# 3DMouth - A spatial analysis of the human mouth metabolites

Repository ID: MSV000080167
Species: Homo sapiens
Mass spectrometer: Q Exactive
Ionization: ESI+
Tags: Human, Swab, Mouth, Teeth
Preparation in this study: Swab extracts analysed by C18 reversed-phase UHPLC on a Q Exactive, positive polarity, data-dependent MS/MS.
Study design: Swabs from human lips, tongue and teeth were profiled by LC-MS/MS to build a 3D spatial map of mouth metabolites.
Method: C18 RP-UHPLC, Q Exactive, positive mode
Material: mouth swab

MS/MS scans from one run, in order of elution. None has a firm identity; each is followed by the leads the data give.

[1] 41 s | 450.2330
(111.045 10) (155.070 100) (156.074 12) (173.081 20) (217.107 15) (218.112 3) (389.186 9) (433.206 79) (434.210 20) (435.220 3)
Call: Likely 1,4,7,14,17,20-hexaoxacyclohexacosane-8,13,21,26-tetrone, O=C1CCCCC(=O)OCCOCCOC(=O)CCCCC(=O)OCCOCCO1 (C20H32O10, [M+NH4]+). Confidence 0.74.
Peak formulas, by exact mass: 173.081 C8H13O4+ | 217.107 C10H17O5+ | 433.206 C20H33O10+ (NH3 lost)
Possible structures for C20H32O10 [M+NH4]+ (probability): 1,4,7,14,17,20-hexaoxacyclohexacosane-8,13,21,26-tetrone, O=C1CCCCC(=O)OCCOCCOC(=O)CCCCC(=O)OCCOCCO1 (0.74) | something else (0.26)

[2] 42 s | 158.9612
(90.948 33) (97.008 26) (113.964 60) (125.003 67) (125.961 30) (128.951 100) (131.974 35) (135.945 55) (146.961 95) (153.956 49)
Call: Likely inorganic or metal-containing ion. Confidence 0.80.

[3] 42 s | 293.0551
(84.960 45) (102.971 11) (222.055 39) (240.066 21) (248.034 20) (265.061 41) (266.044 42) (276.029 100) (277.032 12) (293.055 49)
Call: Likely iron adduct ion: FeC10H18N2O3Na+. Confidence 0.80.

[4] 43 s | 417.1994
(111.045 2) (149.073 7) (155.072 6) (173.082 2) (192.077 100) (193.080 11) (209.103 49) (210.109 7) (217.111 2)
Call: Tentative composition C18H25N8O4+. Another ion of the same compound would help confirm this. Confidence 0.86.
Peak formulas, by exact mass: 192.077 C9H10N3O2+ | 209.103 C9H13N4O2+

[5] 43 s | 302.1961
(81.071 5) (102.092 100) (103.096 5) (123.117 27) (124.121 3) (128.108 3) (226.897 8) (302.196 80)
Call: [M+H]+ of C15H27NO5; best candidate, uncertain: CC1(C)CC(OC(=O)CCC(=O)O)CC(C)(C)N1CCO. Confidence 0.65.
Peak formulas, by exact mass: 102.092 C5H12NO+ | 123.117 C9H15+ | 302.196 precursor
Possible structures for C15H27NO5 [M+H]+ (probability): CC1(C)CC(OC(=O)CCC(=O)O)CC(C)(C)N1CCO (0.65) | CC1(C)CC(O)CC(C)(C)N1CCOC(=O)CCC(=O)O (0.05) | CCON1C(C)(C)CC(OC(=O)CCC(=O)O)CC1(C)C (0.04) | CC(O)N1C(C)(C)CC(OC(=O)CCC(=O)O)CC1(C)C (0.03) | something else (0.23)

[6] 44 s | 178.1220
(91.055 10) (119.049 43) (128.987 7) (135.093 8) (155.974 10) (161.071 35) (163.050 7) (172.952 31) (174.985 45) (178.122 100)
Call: Ion formula C11H16NO+; adduct and structure open. This scan alone may not settle the call.

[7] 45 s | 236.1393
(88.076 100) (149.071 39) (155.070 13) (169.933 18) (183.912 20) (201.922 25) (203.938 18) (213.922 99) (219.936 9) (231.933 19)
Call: Tentative composition C12H18N3O2+. The call may need more than this one scan. Much of the strong signal is not assigned to this ion.

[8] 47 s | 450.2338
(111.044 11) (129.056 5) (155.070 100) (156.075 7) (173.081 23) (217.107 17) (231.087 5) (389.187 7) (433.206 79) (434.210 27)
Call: Likely 1,4,7,14,17,20-hexaoxacyclohexacosane-8,13,21,26-tetrone, O=C1CCCCC(=O)OCCOCCOC(=O)CCCCC(=O)OCCOCCO1 (C20H32O10, [M+NH4]+). Confidence 0.74.
Peak formulas, by exact mass: 111.044 C6H7O2+ | 129.056 C6H9O3+ | 173.081 C8H13O4+ | 217.107 C10H17O5+ | 231.087 C10H15O6+ | 433.206 C20H33O10+ (NH3 lost)
Possible structures for C20H32O10 [M+NH4]+ (probability): 1,4,7,14,17,20-hexaoxacyclohexacosane-8,13,21,26-tetrone, O=C1CCCCC(=O)OCCOCCOC(=O)CCCCC(=O)OCCOCCO1 (0.74) | something else (0.26)

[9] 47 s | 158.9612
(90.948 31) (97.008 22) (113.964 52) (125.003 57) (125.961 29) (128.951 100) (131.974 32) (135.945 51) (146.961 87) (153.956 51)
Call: Likely inorganic or metal-containing ion. Confidence 0.80.

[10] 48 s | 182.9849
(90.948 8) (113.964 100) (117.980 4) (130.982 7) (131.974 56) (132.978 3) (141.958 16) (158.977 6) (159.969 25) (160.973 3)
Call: Likely inorganic or metal-containing ion. Confidence 0.80.

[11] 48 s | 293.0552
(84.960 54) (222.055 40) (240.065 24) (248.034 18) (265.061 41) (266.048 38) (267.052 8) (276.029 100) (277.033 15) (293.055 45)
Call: Likely iron adduct ion: FeC10H18N2O3Na+. Confidence 0.80.

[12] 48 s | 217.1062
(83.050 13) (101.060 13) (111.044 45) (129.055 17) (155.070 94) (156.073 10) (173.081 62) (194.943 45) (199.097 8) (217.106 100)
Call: [M+H]+ of C10H16O5; best candidate, uncertain: Lactone G (AA-DEG), O=C1CCCCC(=O)OCCOCCO1. Confidence 0.61.
Peak formulas, by exact mass: 83.050 C5H7O+ | 101.060 C5H9O2+ | 111.044 C6H7O2+ | 129.055 C6H9O3+ (C4H8O2 lost) | 173.081 C8H13O4+ (C2H4O lost) | 199.097 C10H15O4+ (H2O lost) | 217.106 precursor
Possible structures for C10H16O5 [M+H]+ (probability): Lactone G (AA-DEG), O=C1CCCCC(=O)OCCOCCO1 (0.61) | something else (0.39)

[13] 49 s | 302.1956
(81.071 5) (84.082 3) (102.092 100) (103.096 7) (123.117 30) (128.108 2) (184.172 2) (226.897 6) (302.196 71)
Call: [M+H]+ of C15H27NO5; best candidate, uncertain: CC1(C)CC(OC(=O)CCC(=O)O)CC(C)(C)N1CCO. Confidence 0.66.
Peak formulas, by exact mass: 102.092 C5H12NO+ | 123.117 C9H15+ | 302.196 precursor
Possible structures for C15H27NO5 [M+H]+ (probability): CC1(C)CC(OC(=O)CCC(=O)O)CC(C)(C)N1CCO (0.66) | CC1(C)CC(O)CC(C)(C)N1CCOC(=O)CCC(=O)O (0.05) | CCON1C(C)(C)CC(OC(=O)CCC(=O)O)CC1(C)C (0.04) | CC(O)N1C(C)(C)CC(OC(=O)CCC(=O)O)CC1(C)C (0.03) | something else (0.22)

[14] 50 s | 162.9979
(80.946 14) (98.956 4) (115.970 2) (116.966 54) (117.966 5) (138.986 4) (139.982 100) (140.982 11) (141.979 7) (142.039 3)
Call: Likely inorganic or metal-containing ion. Confidence 0.80.

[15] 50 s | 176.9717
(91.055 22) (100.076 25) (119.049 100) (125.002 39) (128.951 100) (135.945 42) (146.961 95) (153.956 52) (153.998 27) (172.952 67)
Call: Likely iron adduct ion: FeC3H7NO4+. Confidence 0.94.

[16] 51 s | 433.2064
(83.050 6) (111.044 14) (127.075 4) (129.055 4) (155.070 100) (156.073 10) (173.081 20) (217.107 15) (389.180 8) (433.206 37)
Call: [M+H]+ of C20H32O10; best candidate, uncertain: 1,4,7,14,17,20-hexaoxacyclohexacosane-8,13,21,26-tetrone, O=C1CCCCC(=O)OCCOCCOC(=O)CCCCC(=O)OCCOCCO1. Confidence 0.67.
Peak formulas, by exact mass: 83.050 C5H7O+ | 111.044 C6H7O2+ | 127.075 C7H11O2+ | 129.055 C6H9O3+ | 173.081 C8H13O4+ | 217.107 C10H17O5+ | 389.180 C18H29O9+ (C2H4O lost) | 433.206 precursor
Possible structures for C20H32O10 [M+H]+ (probability): 1,4,7,14,17,20-hexaoxacyclohexacosane-8,13,21,26-tetrone, O=C1CCCCC(=O)OCCOCCOC(=O)CCCCC(=O)OCCOCCO1 (0.67) | something else (0.33)

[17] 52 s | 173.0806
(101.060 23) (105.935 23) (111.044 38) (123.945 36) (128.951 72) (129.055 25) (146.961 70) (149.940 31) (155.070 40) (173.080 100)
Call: Tentative composition C8H13O4+. May be an in-source fragment. Much of the strong signal is not assigned to this ion.

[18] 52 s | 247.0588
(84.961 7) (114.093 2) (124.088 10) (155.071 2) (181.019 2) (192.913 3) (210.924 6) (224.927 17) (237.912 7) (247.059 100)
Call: Ion formula C9H12KN4O2+; adduct and structure open. Another ion of the same compound would help confirm this.

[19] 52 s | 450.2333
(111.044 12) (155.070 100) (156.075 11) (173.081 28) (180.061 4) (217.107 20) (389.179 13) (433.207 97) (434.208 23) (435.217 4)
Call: Likely 1,4,7,14,17,20-hexaoxacyclohexacosane-8,13,21,26-tetrone, O=C1CCCCC(=O)OCCOCCOC(=O)CCCCC(=O)OCCOCCO1 (C20H32O10, [M+NH4]+). Likely class: Carboxylic acids and derivatives. Confidence 0.73.
Peak formulas, by exact mass: 111.044 C6H7O2+ | 173.081 C8H13O4+ | 217.107 C10H17O5+ | 433.207 C20H33O10+ (NH3 lost)
Possible structures for C20H32O10 [M+NH4]+ (probability): 1,4,7,14,17,20-hexaoxacyclohexacosane-8,13,21,26-tetrone, O=C1CCCCC(=O)OCCOCCOC(=O)CCCCC(=O)OCCOCCO1 (0.73) | something else (0.27)

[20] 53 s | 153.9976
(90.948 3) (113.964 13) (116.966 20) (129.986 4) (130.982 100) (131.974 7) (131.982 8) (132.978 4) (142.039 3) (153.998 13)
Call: Likely inorganic or metal-containing ion. Confidence 0.80.

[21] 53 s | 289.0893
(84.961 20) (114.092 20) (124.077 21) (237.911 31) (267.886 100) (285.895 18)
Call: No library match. No confident formula.

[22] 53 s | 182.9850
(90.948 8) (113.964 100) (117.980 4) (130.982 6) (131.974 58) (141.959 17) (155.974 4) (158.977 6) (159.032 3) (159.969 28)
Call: Likely inorganic or metal-containing ion. Confidence 0.80.

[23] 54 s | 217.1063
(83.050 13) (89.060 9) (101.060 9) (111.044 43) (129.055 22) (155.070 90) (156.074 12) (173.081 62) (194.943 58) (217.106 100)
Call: [M+H]+ of C10H16O5; best candidate, uncertain: Lactone G (AA-DEG), O=C1CCCCC(=O)OCCOCCO1. This scan alone may not settle the call. Confidence 0.56.
Peak formulas, by exact mass: 83.050 C5H7O+ | 89.060 C4H9O2+ | 101.060 C5H9O2+ | 111.044 C6H7O2+ | 129.055 C6H9O3+ (C4H8O2 lost) | 173.081 C8H13O4+ (C2H4O lost) | 217.106 precursor
Possible structures for C10H16O5 [M+H]+ (probability): Lactone G (AA-DEG), O=C1CCCCC(=O)OCCOCCO1 (0.56) | something else (0.44)

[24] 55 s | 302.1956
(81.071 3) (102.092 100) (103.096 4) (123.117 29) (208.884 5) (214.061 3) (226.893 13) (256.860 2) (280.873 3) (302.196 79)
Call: Ion formula C15H28NO5+; adduct and structure open. This scan alone may not settle the call. Confidence 0.91.
Peak formulas, by exact mass: 102.092 C5H12NO+ | 123.117 C9H15+ | 302.196 precursor
Possible structures for C15H27NO5 [M+H]+ (probability): CC1(C)CC(OC(=O)CCC(=O)O)CC(C)(C)N1CCO (0.12) | something else (0.88)

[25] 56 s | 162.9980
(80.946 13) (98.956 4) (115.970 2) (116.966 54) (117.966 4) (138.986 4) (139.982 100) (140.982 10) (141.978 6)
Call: Likely inorganic or metal-containing ion. Confidence 0.80.

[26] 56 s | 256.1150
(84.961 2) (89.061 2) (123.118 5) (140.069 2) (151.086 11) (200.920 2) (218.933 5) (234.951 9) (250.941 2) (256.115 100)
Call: Ion formula C10H19NNaO5+; adduct and structure open. This scan alone may not settle the call.

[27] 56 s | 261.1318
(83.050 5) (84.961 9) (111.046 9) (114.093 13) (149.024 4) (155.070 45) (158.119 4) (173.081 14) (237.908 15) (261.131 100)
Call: Likely magnesium adduct ion: MgC12H19N3O2+. Confidence 0.65.

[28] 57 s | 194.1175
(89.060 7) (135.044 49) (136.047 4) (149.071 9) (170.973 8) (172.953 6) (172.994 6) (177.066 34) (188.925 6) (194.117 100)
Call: Ion formula C11H16NO2+; adduct and structure open.

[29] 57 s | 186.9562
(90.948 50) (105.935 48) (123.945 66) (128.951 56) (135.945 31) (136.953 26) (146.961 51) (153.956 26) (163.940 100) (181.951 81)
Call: Likely inorganic or metal-containing ion. Confidence 0.80.

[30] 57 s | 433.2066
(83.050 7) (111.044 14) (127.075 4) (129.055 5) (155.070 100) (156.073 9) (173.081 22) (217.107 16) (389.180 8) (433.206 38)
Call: [M+H]+ of C20H32O10; best candidate, uncertain: 1,4,7,14,17,20-hexaoxacyclohexacosane-8,13,21,26-tetrone, O=C1CCCCC(=O)OCCOCCOC(=O)CCCCC(=O)OCCOCCO1. Confidence 0.67.
Peak formulas, by exact mass: 83.050 C5H7O+ | 111.044 C6H7O2+ | 127.075 C7H11O2+ | 129.055 C6H9O3+ | 173.081 C8H13O4+ | 217.107 C10H17O5+ | 389.180 C18H29O9+ (C2H4O lost) | 433.206 precursor
Possible structures for C20H32O10 [M+H]+ (probability): 1,4,7,14,17,20-hexaoxacyclohexacosane-8,13,21,26-tetrone, O=C1CCCCC(=O)OCCOCCOC(=O)CCCCC(=O)OCCOCCO1 (0.67) | something else (0.33)
